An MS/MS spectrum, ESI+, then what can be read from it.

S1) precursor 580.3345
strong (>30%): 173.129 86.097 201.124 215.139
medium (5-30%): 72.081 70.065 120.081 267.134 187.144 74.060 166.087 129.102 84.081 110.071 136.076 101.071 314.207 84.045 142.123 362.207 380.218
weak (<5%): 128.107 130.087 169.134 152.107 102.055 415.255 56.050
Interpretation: Tentative composition C28H46N5O8+. This ion alone may not settle the call. (p = 0.67). Observed at 196 s.
Peak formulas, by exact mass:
- 70.065: C4H8N+
- 72.081: C4H10N+
- 74.060: C3H8NO+
- 84.045: C4H6NO+
- 84.081: C5H10N+
- 86.097: C5H12N+
- 101.071: C4H9N2O+
- 102.055: C4H8NO2+
- 110.071: C5H8N3+
- 120.081: C8H10N+
- 128.107: C7H14NO+
- 129.102: C6H13N2O+
- 130.087: C6H12NO2+
- 136.076: C8H10NO+
- 142.123: C8H16NO+
- 152.107: C9H14NO+
- 166.087: C9H12NO2+
- 169.134: C9H17N2O+
- 173.129: C8H17N2O2+
- 187.144: C9H19N2O2+
- 201.124: C9H17N2O3+
- 215.139: C10H19N2O3+
- 267.134: C13H19N2O4+
- 314.207: C15H28N3O4+
- 362.207: C19H28N3O4+
- 380.218: C19H30N3O5+

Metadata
Organism or sample type: Mus musculus
Acquired on: Q Exactive
Extract: methanol-water (1:1)
Material: colon
Method: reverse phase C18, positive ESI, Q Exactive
Data set: ABX 3D Mouse Plates 1-16
Keywords: 3DMouse
